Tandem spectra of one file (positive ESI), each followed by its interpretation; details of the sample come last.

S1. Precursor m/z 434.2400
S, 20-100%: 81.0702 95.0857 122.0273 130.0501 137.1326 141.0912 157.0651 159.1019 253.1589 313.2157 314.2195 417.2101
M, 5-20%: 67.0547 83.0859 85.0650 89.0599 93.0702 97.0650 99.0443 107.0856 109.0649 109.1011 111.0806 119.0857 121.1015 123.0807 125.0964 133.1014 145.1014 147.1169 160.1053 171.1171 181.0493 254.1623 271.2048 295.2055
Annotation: Ion formula probably C20H36NO9+. This scan alone may not settle the call. Confidence 0.79. Retention time: 2.6 min.
Peak formulas, by exact mass: 67.0547 = C5H7+; 81.0702 = C6H9+; 83.0859 = C6H11+; 85.0650 = C5H9O+; 89.0599 = C4H9O2+; 93.0702 = C7H9+; 95.0857 = C7H11+; 97.0650 = C6H9O+; 99.0443 = C5H7O2+; 107.0856 = C8H11+; 109.0649 = C7H9O+; 109.1011 = C8H13+; 111.0806 = C7H11O+; 119.0857 = C9H11+; 121.1015 = C9H13+; 123.0807 = C8H11O+; 125.0964 = C8H13O+; 133.1014 = C10H13+; 137.1326 = C10H17+; 141.0912 = C8H13O2+; 145.1014 = C11H13+; 147.1169 = C11H15+; 157.0651 = C11H9O+; 159.1019 = C8H15O3+; 171.1171 = C13H15+; 181.0493 = C9H9O4+; 253.1589 = C18H21O+ loss of C2H15NO8; 271.2048 = C19H27O+ loss of CH9NO8; 417.2101 = C20H33O9+ loss of NH3

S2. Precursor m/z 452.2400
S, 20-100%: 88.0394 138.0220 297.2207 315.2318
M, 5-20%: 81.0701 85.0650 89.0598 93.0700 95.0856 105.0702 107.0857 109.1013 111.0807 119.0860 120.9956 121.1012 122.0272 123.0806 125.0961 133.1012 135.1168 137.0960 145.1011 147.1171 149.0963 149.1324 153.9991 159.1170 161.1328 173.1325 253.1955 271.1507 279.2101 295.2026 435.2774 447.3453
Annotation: Fragments with one fitting formula: 173.1325 C13H17+, 161.1328 C12H17+, 159.1170 C12H15+, 149.1324 C11H17+, 147.1171 C11H15+, 145.1011 C11H13+, 135.1168 C10H15+, 133.1012 C10H13+, 121.1012 C9H13+, 119.0860 C9H11+, 109.1013 C8H13+, 107.0857 C8H11+, 105.0702 C8H9+, 95.0856 C7H11+, 93.0700 C7H9+, 89.0598 C4H9O2+, 88.0394 C3H6NO2+, 81.0701 C6H9+. Tentative formulas, best first: C22H34N3O7+, score 0.19. Retention time: 2.6 min.

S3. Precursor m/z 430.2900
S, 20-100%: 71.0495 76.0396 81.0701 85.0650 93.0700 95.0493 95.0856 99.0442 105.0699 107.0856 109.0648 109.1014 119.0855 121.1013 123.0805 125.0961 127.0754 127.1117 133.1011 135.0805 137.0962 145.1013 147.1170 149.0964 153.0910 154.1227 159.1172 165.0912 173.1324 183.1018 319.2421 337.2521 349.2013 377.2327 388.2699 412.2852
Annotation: Fragments with one fitting formula: 173.1324 C13H17+, 159.1172 C12H15+, 147.1170 C11H15+, 145.1013 C11H13+, 133.1011 C10H13+, 121.1013 C9H13+, 119.0855 C9H11+, 109.1014 C8H13+, 107.0856 C8H11+, 105.0699 C8H9+, 95.0856 C7H11+, 93.0700 C7H9+, 81.0701 C6H9+, 76.0396 C2H6NO2+, 71.0495 C4H7O+. Retention time: 2.6 min.

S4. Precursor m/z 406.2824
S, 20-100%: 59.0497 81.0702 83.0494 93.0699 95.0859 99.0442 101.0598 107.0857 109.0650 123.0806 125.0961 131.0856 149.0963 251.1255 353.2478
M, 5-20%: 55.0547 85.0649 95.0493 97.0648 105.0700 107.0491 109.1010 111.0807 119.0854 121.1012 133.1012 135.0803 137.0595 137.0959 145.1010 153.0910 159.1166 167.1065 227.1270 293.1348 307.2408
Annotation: C20H40NO7+; most likely C20H36O7 as [M+NH4]+. No structure assigned. This scan alone may not settle the call. Confidence 0.72. Retention time: 2.7 min.
Peak formulas, by exact mass: 55.0547 = C4H7+; 59.0497 = C3H7O+; 81.0702 = C6H9+; 83.0494 = C5H7O+; 85.0649 = C5H9O+; 93.0699 = C7H9+; 95.0493 = C6H7O+; 95.0859 = C7H11+; 97.0648 = C6H9O+; 99.0442 = C5H7O2+; 101.0598 = C5H9O2+; 105.0700 = C8H9+; 107.0491 = C7H7O+; 107.0857 = C8H11+; 109.0650 = C7H9O+; 109.1010 = C8H13+; 111.0807 = C7H11O+; 119.0854 = C9H11+; 121.1012 = C9H13+; 123.0806 = C8H11O+; 125.0961 = C8H13O+; 131.0856 = C10H11+; 133.1012 = C10H13+; 135.0803 = C9H11O+; 137.0595 = C8H9O2+; 137.0959 = C9H13O+; 145.1010 = C11H13+; 149.0963 = C10H13O+; 153.0910 = C9H13O2+; 159.1166 = C12H15+; 167.1065 = C10H15O2+

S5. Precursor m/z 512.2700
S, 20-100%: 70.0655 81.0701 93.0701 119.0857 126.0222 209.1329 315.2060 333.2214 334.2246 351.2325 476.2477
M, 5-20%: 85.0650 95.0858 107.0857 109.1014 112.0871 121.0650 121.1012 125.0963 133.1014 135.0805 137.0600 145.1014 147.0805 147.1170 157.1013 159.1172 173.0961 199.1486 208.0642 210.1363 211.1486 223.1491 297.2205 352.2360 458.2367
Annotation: C26H42NO7S+; most likely C26H41NO7S as [M+H]+. No structure assigned. Class: Steroids and steroid derivatives. Confidence 0.76. Retention time: 2.7 min.
Peak formulas, by exact mass: 70.0655 = C4H8N+; 81.0701 = C6H9+; 85.0650 = C5H9O+; 93.0701 = C7H9+; 95.0858 = C7H11+; 107.0857 = C8H11+; 109.1014 = C8H13+; 119.0857 = C9H11+; 121.0650 = C8H9O+; 121.1012 = C9H13+; 125.0963 = C8H13O+; 126.0222 = C2H8NO3S+; 133.1014 = C10H13+; 135.0805 = C9H11O+; 137.0600 = C8H9O2+; 145.1014 = C11H13+; 147.0805 = C10H11O+; 147.1170 = C11H15+; 157.1013 = C12H13+; 159.1172 = C12H15+; 173.0961 = C12H13O+; 199.1486 = C15H19+; 208.0642 = C7H14NO4S+; 209.1329 = C16H17+; 211.1486 = C16H19+; 223.1491 = C17H19+; 297.2205 = C21H29O+; 333.2214 = C24H29O+ loss of C2H13NO6S; 351.2325 = C24H31O2+ loss of C2H11NO5S; 458.2367 = C26H36NO4S+ loss of 3 H2O; 476.2477 = C26H38NO5S+ loss of 2 H2O

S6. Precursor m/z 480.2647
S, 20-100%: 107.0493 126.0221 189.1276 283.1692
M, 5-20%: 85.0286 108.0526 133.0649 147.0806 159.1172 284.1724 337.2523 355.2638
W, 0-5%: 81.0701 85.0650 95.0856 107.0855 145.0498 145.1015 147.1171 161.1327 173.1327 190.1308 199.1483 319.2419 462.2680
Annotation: Fragments with one fitting formula: 159.1172 C12H15+, 85.0286 C4H5O2+. Retention time: 2.7 min.

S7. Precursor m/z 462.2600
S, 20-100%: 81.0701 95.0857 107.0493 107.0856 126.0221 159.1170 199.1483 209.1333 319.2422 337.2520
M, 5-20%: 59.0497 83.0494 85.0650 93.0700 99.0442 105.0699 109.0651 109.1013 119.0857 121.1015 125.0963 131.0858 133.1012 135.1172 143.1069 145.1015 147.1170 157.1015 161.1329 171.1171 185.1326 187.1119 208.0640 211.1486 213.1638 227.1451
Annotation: Fragments with one fitting formula: 171.1171 C13H15+, 161.1329 C12H17+, 159.1170 C12H15+, 157.1015 C12H13+, 147.1170 C11H15+, 145.1015 C11H13+, 135.1172 C10H15+, 133.1012 C10H13+, 131.0858 C10H11+, 121.1015 C9H13+, 119.0857 C9H11+, 109.1013 C8H13+, 107.0856 C8H11+, 105.0699 C8H9+, 95.0857 C7H11+, 93.0700 C7H9+, 85.0650 C5H9O+, 83.0494 C5H7O+, 81.0701 C6H9+, 59.0497 C3H7O+. Retention time: 2.7 min.

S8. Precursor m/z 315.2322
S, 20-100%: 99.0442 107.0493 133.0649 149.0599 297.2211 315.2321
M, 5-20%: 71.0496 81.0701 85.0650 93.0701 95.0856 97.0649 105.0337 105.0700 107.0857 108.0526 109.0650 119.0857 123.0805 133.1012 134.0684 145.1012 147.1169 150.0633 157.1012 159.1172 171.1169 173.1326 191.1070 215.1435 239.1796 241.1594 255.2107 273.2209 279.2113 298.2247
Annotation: Ion formula probably C21H31O2+. This scan alone may not settle the call. Confidence 0.81. Retention time: 2.7 min.
Peak formulas, by exact mass: 71.0496 = C4H7O+; 81.0701 = C6H9+; 85.0650 = C5H9O+; 93.0701 = C7H9+; 95.0856 = C7H11+; 97.0649 = C6H9O+; 99.0442 = C5H7O2+; 105.0337 = C7H5O+; 105.0700 = C8H9+; 107.0493 = C7H7O+; 107.0857 = C8H11+; 109.0650 = C7H9O+; 119.0857 = C9H11+ loss of C12H20O2; 123.0805 = C8H11O+ loss of C13H20O; 133.0649 = C9H9O+ loss of C12H22O; 133.1012 = C10H13+ loss of C11H18O2; 145.1012 = C11H13+ loss of C10H18O2; 147.1169 = C11H15+ loss of C10H16O2; 149.0599 = C9H9O2+ loss of C12H22; 157.1012 = C12H13+ loss of C9H18O2; 159.1172 = C12H15+ loss of C9H16O2; 171.1169 = C13H15+ loss of C8H16O2; 173.1326 = C13H17+ loss of C8H14O2; 191.1070 = C12H15O2+ loss of C9H16; 215.1435 = C15H19O+ loss of C6H12O; 239.1796 = C18H23+ loss of C3H8O2; 241.1594 = C17H21O+ loss of C4H10O; 255.2107 = C19H27+ loss of C2H4O2; 273.2209 = C19H29O+ loss of C2H2O; 279.2113 = C21H27+ loss of 2 H2O; 297.2211 = C21H29O+ loss of H2O; 315.2321 = C21H31O2+ precursor

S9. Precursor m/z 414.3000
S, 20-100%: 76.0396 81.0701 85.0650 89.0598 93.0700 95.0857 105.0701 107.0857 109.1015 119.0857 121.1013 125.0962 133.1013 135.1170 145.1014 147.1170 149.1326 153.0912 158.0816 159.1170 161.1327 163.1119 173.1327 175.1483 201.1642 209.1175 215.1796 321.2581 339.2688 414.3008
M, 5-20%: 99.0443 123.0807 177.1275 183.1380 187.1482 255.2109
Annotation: Likely Glycoursodeoxycholic acid, CC(CCC(=O)NCC(=O)O)C1CCC2C3C(O)CC4CC(O)CCC4(C)C3CCC12C or a close isomer (C26H43NO5, [M+H-2H2O]+). Class: Steroids and steroid derivatives. Confidence 0.78. Retention time: 2.7 min.
Peak formulas, by exact mass: 76.0396 = C2H6NO2+; 81.0701 = C6H9+; 85.0650 = C5H9O+; 93.0700 = C7H9+; 95.0857 = C7H11+; 99.0443 = C5H7O2+; 105.0701 = C8H9+; 107.0857 = C8H11+; 109.1015 = C8H13+; 119.0857 = C9H11+; 121.1013 = C9H13+; 123.0807 = C8H11O+; 125.0962 = C8H13O+; 133.1013 = C10H13+; 135.1170 = C10H15+; 145.1014 = C11H13+; 147.1170 = C11H15+; 149.1326 = C11H17+; 153.0912 = C9H13O2+; 158.0816 = C7H12NO3+; 159.1170 = C12H15+; 161.1327 = C12H17+; 163.1119 = C11H15O+; 173.1327 = C13H17+; 175.1483 = C13H19+; 177.1275 = C12H17O+; 183.1380 = C11H19O2+; 187.1482 = C14H19+; 201.1642 = C15H21+; 209.1175 = C12H17O3+; 215.1796 = C16H23+ loss of C10H17NO3; 255.2109 = C19H27+ loss of C7H13NO3; 321.2581 = C24H33+ loss of C2H7NO3; 339.2688 = C24H35O+ loss of C2H5NO2; 414.3008 = C26H40NO3+ precursor
Possible structures (probability): Glycoursodeoxycholic acid, CC(CCC(=O)NCC(=O)O)C1CCC2C3C(O)CC4CC(O)CCC4(C)C3CCC12C as [M+H-2H2O]+: 0.08; CC(CCC(=O)NCC(=O)O)C1CCC2C3CC=C4CC(O)CCC4(C)C3CCC12C as [M+H-H2O]+: 0.07; Glycohyodeoxycholic acid, CC(CCC(=O)NCC(=O)O)C1CCC2C3CC(O)C4CC(O)CCC4(C)C3CCC12C as [M+H-2H2O]+: 0.04; none of these: 0.81

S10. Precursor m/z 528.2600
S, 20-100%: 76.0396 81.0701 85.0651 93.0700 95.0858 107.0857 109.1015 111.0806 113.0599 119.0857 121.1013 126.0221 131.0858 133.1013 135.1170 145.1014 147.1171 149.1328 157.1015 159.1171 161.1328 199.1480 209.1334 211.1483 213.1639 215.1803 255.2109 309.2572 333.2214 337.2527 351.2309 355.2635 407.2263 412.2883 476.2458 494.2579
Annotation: Ion formula probably C26H42NO8S+. Class: Steroids and steroid derivatives. This scan alone may not settle the call. Confidence 0.90. Retention time: 2.7 min.
Peak formulas, by exact mass: 76.0396 = C2H6NO2+; 81.0701 = C6H9+; 85.0651 = C5H9O+; 93.0700 = C7H9+; 95.0858 = C7H11+; 107.0857 = C8H11+; 109.1015 = C8H13+; 111.0806 = C7H11O+; 113.0599 = C6H9O2+; 119.0857 = C9H11+; 121.1013 = C9H13+; 126.0221 = C2H8NO3S+; 131.0858 = C10H11+; 133.1013 = C10H13+; 135.1170 = C10H15+; 145.1014 = C11H13+; 147.1171 = C11H15+; 149.1328 = C11H17+; 157.1015 = C12H13+; 159.1171 = C12H15+; 161.1328 = C12H17+; 199.1480 = C15H19+; 209.1334 = C16H17+; 211.1483 = C16H19+; 213.1639 = C16H21+; 215.1803 = C16H23+; 255.2109 = C19H27+; 309.2572 = C23H33+; 333.2214 = C24H29O+ loss of C2H13NO7S; 337.2527 = C24H33O+ loss of C2H9NO7S; 351.2309 = C24H31O2+ loss of C2H11NO6S; 355.2635 = C24H35O2+ loss of C2H7NO6S; 407.2263 = C23H35O4S+ loss of C3H7NO4; 412.2883 = C23H42NO3S+ loss of C3O5

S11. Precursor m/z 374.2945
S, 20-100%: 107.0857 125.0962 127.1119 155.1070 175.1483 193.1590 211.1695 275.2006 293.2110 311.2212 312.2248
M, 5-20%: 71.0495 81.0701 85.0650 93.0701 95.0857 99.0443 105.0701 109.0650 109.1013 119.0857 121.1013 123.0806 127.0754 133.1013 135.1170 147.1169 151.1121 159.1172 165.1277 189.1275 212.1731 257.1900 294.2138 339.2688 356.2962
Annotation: Fragments with one fitting formula: 159.1172 C12H15+, 147.1169 C11H15+, 135.1170 C10H15+, 133.1013 C10H13+, 121.1013 C9H13+, 119.0857 C9H11+, 109.1013 C8H13+, 107.0857 C8H11+, 105.0701 C8H9+, 95.0857 C7H11+, 93.0701 C7H9+, 81.0701 C6H9+, 71.0495 C4H7O+. Retention time: 2.7 min.

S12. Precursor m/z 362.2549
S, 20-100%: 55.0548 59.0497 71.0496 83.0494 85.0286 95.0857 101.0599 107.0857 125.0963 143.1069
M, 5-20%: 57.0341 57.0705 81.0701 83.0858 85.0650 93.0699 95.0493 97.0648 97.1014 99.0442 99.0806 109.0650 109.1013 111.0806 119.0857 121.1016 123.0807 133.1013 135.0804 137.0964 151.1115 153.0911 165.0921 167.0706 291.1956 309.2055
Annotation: C18H36NO6+; most likely C18H32O6 as [M+NH4]+. No structure assigned. Confidence 0.90. Retention time: 2.7 min.
Peak formulas, by exact mass: 55.0548 = C4H7+; 57.0341 = C3H5O+; 57.0705 = C4H9+; 59.0497 = C3H7O+; 71.0496 = C4H7O+; 81.0701 = C6H9+; 83.0494 = C5H7O+; 83.0858 = C6H11+; 85.0286 = C4H5O2+; 85.0650 = C5H9O+; 93.0699 = C7H9+; 95.0493 = C6H7O+; 95.0857 = C7H11+; 97.0648 = C6H9O+; 97.1014 = C7H13+; 99.0442 = C5H7O2+; 99.0806 = C6H11O+; 101.0599 = C5H9O2+; 107.0857 = C8H11+; 109.0650 = C7H9O+; 109.1013 = C8H13+; 111.0806 = C7H11O+; 119.0857 = C9H11+; 121.1016 = C9H13+; 123.0807 = C8H11O+; 125.0963 = C8H13O+; 133.1013 = C10H13+; 135.0804 = C9H11O+; 137.0964 = C9H13O+; 143.1069 = C8H15O2+; 151.1115 = C10H15O+; 153.0911 = C9H13O2+; 165.0921 = C10H13O2+ loss of C8H23NO4; 167.0706 = C9H11O3+ loss of C9H25NO3; 291.1956 = C18H27O3+ loss of H9NO3; 309.2055 = C18H29O4+ loss of 2 H2O + NH3

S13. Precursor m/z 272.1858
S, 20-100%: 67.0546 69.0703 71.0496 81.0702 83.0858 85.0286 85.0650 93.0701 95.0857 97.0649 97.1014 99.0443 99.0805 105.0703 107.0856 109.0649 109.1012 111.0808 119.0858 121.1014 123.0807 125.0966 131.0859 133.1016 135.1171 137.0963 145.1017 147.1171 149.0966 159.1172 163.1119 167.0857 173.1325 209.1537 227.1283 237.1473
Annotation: C14H26NO4+; most likely C14H22O4 as [M+NH4]+. No structure assigned. Confidence 0.85. Retention time: 2.7 min.
Peak formulas, by exact mass: 67.0546 = C5H7+; 69.0703 = C5H9+; 71.0496 = C4H7O+; 81.0702 = C6H9+ loss of C8H17NO4; 83.0858 = C6H11+ loss of C8H15NO4; 85.0286 = C4H5O2+ loss of C10H21NO2; 85.0650 = C5H9O+ loss of C9H17NO3; 93.0701 = C7H9+ loss of C7H17NO4; 95.0857 = C7H11+ loss of C7H15NO4; 97.0649 = C6H9O+ loss of C8H17NO3; 97.1014 = C7H13+ loss of C7H13NO4; 99.0443 = C5H7O2+ loss of C9H19NO2; 99.0805 = C6H11O+ loss of C8H15NO3; 105.0703 = C8H9+ loss of C6H17NO4; 107.0856 = C8H11+ loss of C6H15NO4; 109.0649 = C7H9O+ loss of C7H17NO3; 109.1012 = C8H13+ loss of C6H13NO4; 111.0808 = C7H11O+ loss of C7H15NO3; 119.0858 = C9H11+ loss of C5H15NO4; 121.1014 = C9H13+ loss of C5H13NO4; 123.0807 = C8H11O+ loss of C6H15NO3; 125.0966 = C8H13O+ loss of C6H13NO3; 131.0859 = C10H11+ loss of C4H15NO4; 133.1016 = C10H13+ loss of C4H13NO4; 135.1171 = C10H15+ loss of C4H11NO4; 137.0963 = C9H13O+ loss of C5H13NO3; 145.1017 = C11H13+ loss of C3H13NO4; 147.1171 = C11H15+ loss of C3H11NO4; 149.0966 = C10H13O+ loss of C4H13NO3; 159.1172 = C12H15+ loss of C2H11NO4; 163.1119 = C11H15O+ loss of C3H11NO3; 173.1325 = C13H17+ loss of CH9NO4; 209.1537 = C13H21O2+ loss of CH5NO2; 227.1283 = C12H19O4+ loss of C2H7N

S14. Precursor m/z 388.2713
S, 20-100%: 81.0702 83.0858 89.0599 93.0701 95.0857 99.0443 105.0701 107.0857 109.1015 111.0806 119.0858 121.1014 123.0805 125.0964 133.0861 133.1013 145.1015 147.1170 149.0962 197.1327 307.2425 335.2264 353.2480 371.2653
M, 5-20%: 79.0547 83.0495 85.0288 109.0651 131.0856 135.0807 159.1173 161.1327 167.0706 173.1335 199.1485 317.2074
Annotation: Fragments with one fitting formula: 173.1335 C13H17+, 161.1327 C12H17+, 159.1173 C12H15+, 147.1170 C11H15+, 145.1015 C11H13+, 133.1013 C10H13+, 131.0856 C10H11+, 125.0964 C8H13O+, 121.1014 C9H13+, 119.0858 C9H11+, 109.1015 C8H13+, 109.0651 C7H9O+, 107.0857 C8H11+, 105.0701 C8H9+, 95.0857 C7H11+, 93.0701 C7H9+, 89.0599 C4H9O2+, 85.0288 C4H5O2+, 83.0858 C6H11+, 83.0495 C5H7O+, 81.0702 C6H9+, 79.0547 C6H7+. Commonly read as 89.0599 (polyethylene glycol unit), though other structures fit. Retention time: 2.7 min.

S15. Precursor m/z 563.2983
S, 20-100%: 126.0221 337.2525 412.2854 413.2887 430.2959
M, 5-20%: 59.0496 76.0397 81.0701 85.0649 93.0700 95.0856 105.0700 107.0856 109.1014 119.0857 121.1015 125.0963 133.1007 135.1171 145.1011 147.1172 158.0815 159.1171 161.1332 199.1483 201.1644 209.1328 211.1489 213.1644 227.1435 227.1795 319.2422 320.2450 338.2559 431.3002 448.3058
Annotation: Ion formula probably C26H47N2O9S+. Class: Steroids and steroid derivatives. Confidence 0.78. Retention time: 2.7 min.
Peak formulas, by exact mass: 59.0496 = C3H7O+; 76.0397 = C2H6NO2+; 81.0701 = C6H9+; 85.0649 = C5H9O+; 93.0700 = C7H9+; 95.0856 = C7H11+; 105.0700 = C8H9+; 107.0856 = C8H11+; 109.1014 = C8H13+; 119.0857 = C9H11+; 121.1015 = C9H13+; 125.0963 = C8H13O+; 126.0221 = C2H8NO3S+; 133.1007 = C10H13+; 135.1171 = C10H15+; 145.1011 = C11H13+; 147.1172 = C11H15+; 158.0815 = C7H12NO3+; 159.1171 = C12H15+; 161.1332 = C12H17+; 199.1483 = C15H19+; 201.1644 = C15H21+; 211.1489 = C16H19+; 213.1644 = C16H21+; 227.1435 = C16H19O+; 227.1795 = C17H23+

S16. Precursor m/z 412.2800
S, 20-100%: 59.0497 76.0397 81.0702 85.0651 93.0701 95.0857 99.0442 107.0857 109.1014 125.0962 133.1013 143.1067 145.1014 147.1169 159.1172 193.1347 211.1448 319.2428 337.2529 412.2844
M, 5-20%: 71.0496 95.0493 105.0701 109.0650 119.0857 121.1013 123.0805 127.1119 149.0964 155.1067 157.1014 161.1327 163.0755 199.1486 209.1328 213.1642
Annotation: Fragments with one fitting formula: 161.1327 C12H17+, 159.1172 C12H15+, 157.1014 C12H13+, 147.1169 C11H15+, 145.1014 C11H13+, 133.1013 C10H13+, 121.1013 C9H13+, 119.0857 C9H11+, 109.1014 C8H13+, 107.0857 C8H11+, 105.0701 C8H9+, 95.0857 C7H11+, 93.0701 C7H9+, 85.0651 C5H9O+, 81.0702 C6H9+, 76.0397 C2H6NO2+, 71.0496 C4H7O+, 59.0497 C3H7O+. Tentative formulas, best first: C21H38N3O5+, score 0.35. Retention time: 2.7 min.

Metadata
Sample origin: Homo sapiens
Instrument: Q Exactive
Sample: extract: ethanol-water (9:1); method: C18 reverse phase, positive ESI, Q Exactive; material: feces; time: day 2
Accession: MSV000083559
